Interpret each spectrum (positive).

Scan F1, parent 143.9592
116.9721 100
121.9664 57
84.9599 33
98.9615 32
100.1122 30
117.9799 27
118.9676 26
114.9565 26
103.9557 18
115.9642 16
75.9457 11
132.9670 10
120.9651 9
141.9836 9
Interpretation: Reads as inorganic or metal-containing ion. RT = 4.5 min

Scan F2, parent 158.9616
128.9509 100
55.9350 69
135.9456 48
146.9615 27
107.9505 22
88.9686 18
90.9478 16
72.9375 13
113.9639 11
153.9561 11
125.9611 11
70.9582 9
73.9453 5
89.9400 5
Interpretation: Reads as inorganic or metal-containing ion. RT = 4.2 min

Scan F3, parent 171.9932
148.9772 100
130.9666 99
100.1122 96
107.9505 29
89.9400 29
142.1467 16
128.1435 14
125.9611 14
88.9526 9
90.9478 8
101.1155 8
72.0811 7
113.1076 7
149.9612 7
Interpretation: Reads as inorganic or metal-containing ion. RT = 4.2 min

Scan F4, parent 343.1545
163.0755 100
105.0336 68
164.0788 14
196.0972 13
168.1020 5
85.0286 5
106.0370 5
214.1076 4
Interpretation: Likely Di(propylene glycol) dibenzoate, CC(COCC(C)OC(=O)c1ccccc1)OC(=O)c1ccccc1 or a close isomer (C20H22O5, [M+H]+). Likely class: Benzene and substituted derivatives. RT = 4.3 min.
Candidates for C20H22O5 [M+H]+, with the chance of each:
Di(propylene glycol) dibenzoate, CC(COCC(C)OC(=O)c1ccccc1)OC(=O)c1ccccc1 0.48
2-(2-benzoyloxypropoxy)propyl benzoate, CC(COC(=O)c1ccccc1)OCC(C)OC(=O)c1ccccc1 0.16
3-(3-benzoyloxypropoxy)propyl benzoate, O=C(OCCCOCCCOC(=O)c1ccccc1)c1ccccc1 0.05
2-(1-benzoyloxypropan-2-yloxy)propyl benzoate, CC(COC(=O)c1ccccc1)OC(C)COC(=O)c1ccccc1 0.05
not listed 0.26
Peak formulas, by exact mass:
163.0755 C10H11O2+
105.0336 C7H5O+
85.0286 C4H5O2+

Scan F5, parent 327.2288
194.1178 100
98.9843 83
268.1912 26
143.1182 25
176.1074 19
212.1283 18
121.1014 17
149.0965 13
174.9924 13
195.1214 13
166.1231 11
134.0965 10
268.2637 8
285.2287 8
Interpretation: Best ion formula, uncertain: C17H31N2O4+. RT = 4.4 min.
Peak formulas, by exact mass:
268.1912 C15H26NO3+ (loss of C2H5NO)
212.1283 C11H18NO3+
194.1178 C11H16NO2+
176.1074 C11H14NO+
166.1231 C10H16NO+
149.0965 C10H13O+
143.1182 C7H15N2O+
134.0965 C9H12N+
121.1014 C9H13+

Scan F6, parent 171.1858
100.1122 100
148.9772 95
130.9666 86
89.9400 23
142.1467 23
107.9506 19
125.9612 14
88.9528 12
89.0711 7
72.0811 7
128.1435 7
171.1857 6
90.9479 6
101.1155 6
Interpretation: Ion formula C10H23N2+; adduct and structure open. This scan alone may not settle the call. Some main peaks are unassigned, so the spectrum may be mixed. RT = 4.3 min

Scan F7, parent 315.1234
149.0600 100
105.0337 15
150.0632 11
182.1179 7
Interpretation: [M+H]+ of C18H18O5, probably Diethylene glycol dibenzoate, O=C(OCCOCCOC(=O)c1ccccc1)c1ccccc1. RT = 4.1 min.
Candidates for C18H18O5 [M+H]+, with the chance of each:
Diethylene glycol dibenzoate, O=C(OCCOCCOC(=O)c1ccccc1)c1ccccc1 0.84
not listed 0.16
Peak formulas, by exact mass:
149.0600 C9H9O2+
105.0337 C7H5O+ benzoyl

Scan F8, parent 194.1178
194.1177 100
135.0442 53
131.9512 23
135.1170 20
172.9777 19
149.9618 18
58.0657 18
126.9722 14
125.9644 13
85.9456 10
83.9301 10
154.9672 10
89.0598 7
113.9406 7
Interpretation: Best ion formula, uncertain: C11H16NO2+. RT = 4.2 min

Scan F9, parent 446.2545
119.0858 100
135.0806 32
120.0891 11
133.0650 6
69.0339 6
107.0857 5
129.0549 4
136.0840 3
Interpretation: Likely formula C25H32O6 ([M+NH4]+, ion C25H36NO6+). RT = 4.2 min.
Candidates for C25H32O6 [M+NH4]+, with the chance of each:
Cc1ccc(C2OC(C(O)CO)C3OC(c4ccc(C)c(C)c4)OC(C)C3O2)cc1C 0.13
Cc1ccc(C2OC3COC(c4ccc(C(C)C)cc4)OC3C(C(O)CO)O2)cc1C 0.09
Cc1ccc(C2OCC3OC(c4ccc(C(C)C)cc4)OC(C(O)CO)C3O2)cc1C 0.05
not listed 0.73
Peak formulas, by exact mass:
135.0806 C9H11O+
133.0650 C9H9O+
119.0858 C9H11+
107.0857 C8H11+
69.0339 C4H5O+

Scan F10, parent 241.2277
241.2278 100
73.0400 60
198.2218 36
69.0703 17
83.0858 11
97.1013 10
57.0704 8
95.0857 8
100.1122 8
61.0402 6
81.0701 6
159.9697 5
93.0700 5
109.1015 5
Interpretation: Likely formula C14H28N2O ([M+H]+, ion C14H29N2O+). RT = 4.2 min.
Candidates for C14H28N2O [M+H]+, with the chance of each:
5,5-dipentyl-1,3-diazinan-2-one, CCCCCC1(CCCCC)CNC(=O)NC1 0.08
4-undecylimidazolidin-2-one, CCCCCCCCCCCC1CNC(=O)N1 0.08
not listed 0.84
Peak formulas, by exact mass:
241.2278 C14H29N2O+ (precursor)
198.2218 C13H28N+ (loss of HNCO)
109.1015 C8H13+
100.1122 C6H14N+
97.1013 C7H13+
95.0857 C7H11+
93.0700 C7H9+
83.0858 C6H11+
81.0701 C6H9+
73.0400 C2H5N2O+
69.0703 C5H9+
57.0704 C4H9+

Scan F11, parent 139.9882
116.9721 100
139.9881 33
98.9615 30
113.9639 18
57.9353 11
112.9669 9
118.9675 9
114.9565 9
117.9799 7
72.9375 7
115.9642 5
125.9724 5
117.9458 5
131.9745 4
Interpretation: Reads as inorganic or metal-containing ion. RT = 4.5 min

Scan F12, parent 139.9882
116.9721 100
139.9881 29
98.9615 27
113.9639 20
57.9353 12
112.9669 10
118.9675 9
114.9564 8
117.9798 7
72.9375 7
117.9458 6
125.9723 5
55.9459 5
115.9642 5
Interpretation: Reads as inorganic or metal-containing ion. RT = 4.2 min

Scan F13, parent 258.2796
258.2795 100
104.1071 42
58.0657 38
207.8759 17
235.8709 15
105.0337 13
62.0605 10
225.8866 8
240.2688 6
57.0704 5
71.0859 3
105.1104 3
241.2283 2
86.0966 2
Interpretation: Best ion formula, uncertain: C16H36NO+. RT = 4.5 min.
Peak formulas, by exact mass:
258.2795 C16H36NO+ (precursor)
240.2688 C16H34N+ (loss of H2O)
104.1071 C5H14NO+
86.0966 C5H12N+
71.0859 C5H11+
62.0605 C2H8NO+
58.0657 C3H8N+
57.0704 C4H9+

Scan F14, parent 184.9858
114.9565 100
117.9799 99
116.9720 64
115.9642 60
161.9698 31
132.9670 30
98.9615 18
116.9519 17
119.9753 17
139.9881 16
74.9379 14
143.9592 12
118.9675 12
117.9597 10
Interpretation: Reads as inorganic or metal-containing ion. RT = 4.5 min

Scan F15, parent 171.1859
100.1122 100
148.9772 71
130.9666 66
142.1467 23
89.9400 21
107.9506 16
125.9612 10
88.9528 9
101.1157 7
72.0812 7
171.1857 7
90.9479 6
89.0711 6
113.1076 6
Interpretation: Ion formula C10H23N2+; adduct and structure open. This scan alone may not settle the call. Some main peaks are unassigned, so the spectrum may be mixed. RT = 4.4 min

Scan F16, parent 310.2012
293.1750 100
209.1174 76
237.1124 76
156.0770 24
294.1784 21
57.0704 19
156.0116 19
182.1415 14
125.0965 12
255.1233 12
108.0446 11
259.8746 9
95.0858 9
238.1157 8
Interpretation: Likely formula C17H24O4 ([M+NH4]+, ion C17H28NO4+). RT = 4.3 min.
Peak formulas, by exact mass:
293.1750 C17H25O4+ (loss of NH3)
237.1124 C13H17O4+ (loss of C4H11N)
209.1174 C12H17O3+
125.0965 C8H13O+
95.0858 C7H11+
57.0704 C4H9+

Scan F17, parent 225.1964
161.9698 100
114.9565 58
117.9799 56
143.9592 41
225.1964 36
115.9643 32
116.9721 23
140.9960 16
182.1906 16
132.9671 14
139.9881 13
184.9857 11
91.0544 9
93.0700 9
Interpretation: Ion formula C13H25N2O+; adduct and structure open. This scan alone may not settle the call. Some main peaks are unassigned, so the spectrum may be mixed. RT = 4.3 min

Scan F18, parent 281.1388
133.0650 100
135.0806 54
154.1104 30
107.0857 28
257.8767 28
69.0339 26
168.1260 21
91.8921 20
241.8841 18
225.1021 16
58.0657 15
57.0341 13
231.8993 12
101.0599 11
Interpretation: Best ion formula, uncertain: C15H21O5+. RT = 4.1 min.
Peak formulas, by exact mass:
135.0806 C9H11O+
133.0650 C9H9O+
107.0857 C8H11+
101.0599 C5H9O2+
69.0339 C4H5O+
57.0341 C3H5O+

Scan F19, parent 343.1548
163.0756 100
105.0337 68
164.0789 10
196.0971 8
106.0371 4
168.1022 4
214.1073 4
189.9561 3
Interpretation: Likely Di(propylene glycol) dibenzoate, CC(COCC(C)OC(=O)c1ccccc1)OC(=O)c1ccccc1 or a close isomer (C20H22O5, [M+H]+). Likely class: Benzene and substituted derivatives. RT = 4.1 min.
Candidates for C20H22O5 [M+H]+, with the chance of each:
Di(propylene glycol) dibenzoate, CC(COCC(C)OC(=O)c1ccccc1)OC(=O)c1ccccc1 0.47
2-(2-benzoyloxypropoxy)propyl benzoate, CC(COC(=O)c1ccccc1)OCC(C)OC(=O)c1ccccc1 0.16
3-(3-benzoyloxypropoxy)propyl benzoate, O=C(OCCCOCCCOC(=O)c1ccccc1)c1ccccc1 0.05
2-(1-benzoyloxypropan-2-yloxy)propyl benzoate, CC(COC(=O)c1ccccc1)OC(C)COC(=O)c1ccccc1 0.05
not listed 0.27
Peak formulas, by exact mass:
163.0756 C10H11O2+
105.0337 C7H5O+

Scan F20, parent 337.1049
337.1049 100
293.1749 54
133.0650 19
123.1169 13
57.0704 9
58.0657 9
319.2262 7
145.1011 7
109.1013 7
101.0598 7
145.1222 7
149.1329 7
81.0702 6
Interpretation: Best ion formula, uncertain: C18H18NaO5+. This scan alone may not settle the call. RT = 4.4 min

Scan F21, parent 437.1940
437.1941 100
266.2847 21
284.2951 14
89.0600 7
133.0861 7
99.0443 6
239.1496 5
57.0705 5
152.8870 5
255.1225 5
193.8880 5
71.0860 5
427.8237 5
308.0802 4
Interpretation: Best ion formula, uncertain: C24H30NaO6+. This scan alone may not settle the call. RT = 4.4 min

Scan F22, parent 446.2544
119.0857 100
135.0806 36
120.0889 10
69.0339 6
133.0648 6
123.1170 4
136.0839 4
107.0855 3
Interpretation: Likely formula C25H32O6 ([M+NH4]+, ion C25H36NO6+). RT = 4.0 min.
Candidates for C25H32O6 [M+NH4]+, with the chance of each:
Cc1ccc(C2OC(C(O)CO)C3OC(c4ccc(C)c(C)c4)OC(C)C3O2)cc1C 0.13
Cc1ccc(C2OC3COC(c4ccc(C(C)C)cc4)OC3C(C(O)CO)O2)cc1C 0.09
Cc1ccc(C2OCC3OC(c4ccc(C(C)C)cc4)OC(C(O)CO)C3O2)cc1C 0.05
not listed 0.73
Peak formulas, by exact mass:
135.0806 C9H11O+
133.0648 C9H9O+
119.0857 C9H11+
69.0339 C4H5O+

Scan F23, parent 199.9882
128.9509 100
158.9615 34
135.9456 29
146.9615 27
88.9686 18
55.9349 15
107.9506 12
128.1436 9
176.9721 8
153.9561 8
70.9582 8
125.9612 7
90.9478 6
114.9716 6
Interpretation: Reads as inorganic or metal-containing ion. RT = 4.4 min

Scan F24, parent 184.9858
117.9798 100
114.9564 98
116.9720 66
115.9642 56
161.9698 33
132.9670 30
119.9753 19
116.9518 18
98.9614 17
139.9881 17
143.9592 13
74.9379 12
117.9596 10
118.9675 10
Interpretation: Reads as inorganic or metal-containing ion. RT = 4.3 min

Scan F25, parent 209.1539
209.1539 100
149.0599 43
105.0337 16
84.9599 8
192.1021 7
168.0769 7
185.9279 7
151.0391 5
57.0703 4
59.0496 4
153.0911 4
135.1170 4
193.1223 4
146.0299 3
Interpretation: Best ion formula, uncertain: C13H21O2+. This scan alone may not settle the call. RT = 4.1 min

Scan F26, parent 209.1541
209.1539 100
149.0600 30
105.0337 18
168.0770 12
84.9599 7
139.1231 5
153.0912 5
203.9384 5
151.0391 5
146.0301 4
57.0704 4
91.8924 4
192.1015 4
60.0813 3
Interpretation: Ion formula C13H21O2+; adduct and structure open. This scan alone may not settle the call. RT = 4.5 min

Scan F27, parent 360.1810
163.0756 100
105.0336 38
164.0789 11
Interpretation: [M+NH4]+ of C20H22O5; best candidate, uncertain: Di(propylene glycol) dibenzoate, CC(COCC(C)OC(=O)c1ccccc1)OC(=O)c1ccccc1. Likely class: Benzene and substituted derivatives. RT = 4.0 min.
Candidates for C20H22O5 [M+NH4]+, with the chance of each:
Di(propylene glycol) dibenzoate, CC(COCC(C)OC(=O)c1ccccc1)OC(=O)c1ccccc1 0.63
2-(2-benzoyloxypropoxy)propyl benzoate, CC(COC(=O)c1ccccc1)OCC(C)OC(=O)c1ccccc1 0.14
2-(1-benzoyloxypropan-2-yloxy)propyl benzoate, CC(COC(=O)c1ccccc1)OC(C)COC(=O)c1ccccc1 0.06
3-(3-benzoyloxypropoxy)propyl benzoate, O=C(OCCCOCCCOC(=O)c1ccccc1)c1ccccc1 0.04
not listed 0.13
Peak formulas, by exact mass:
163.0756 C10H11O2+
105.0336 C7H5O+

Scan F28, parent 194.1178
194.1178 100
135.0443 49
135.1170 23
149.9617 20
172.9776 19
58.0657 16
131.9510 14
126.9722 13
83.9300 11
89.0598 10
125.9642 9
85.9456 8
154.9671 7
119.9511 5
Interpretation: Ion formula C11H16NO2+; adduct and structure open. This scan alone may not settle the call. RT = 4.3 min

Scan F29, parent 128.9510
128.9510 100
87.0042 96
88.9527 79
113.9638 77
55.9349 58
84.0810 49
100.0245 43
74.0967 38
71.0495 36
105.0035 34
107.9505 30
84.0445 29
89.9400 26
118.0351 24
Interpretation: No annotation. RT = 4.1 min

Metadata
Sample origin: Mus musculus
Instrument: Q Exactive
Method: C18 positive mode DDA Q Exactive
Study: Maternal Infant Mouse Antibiotics
Accession: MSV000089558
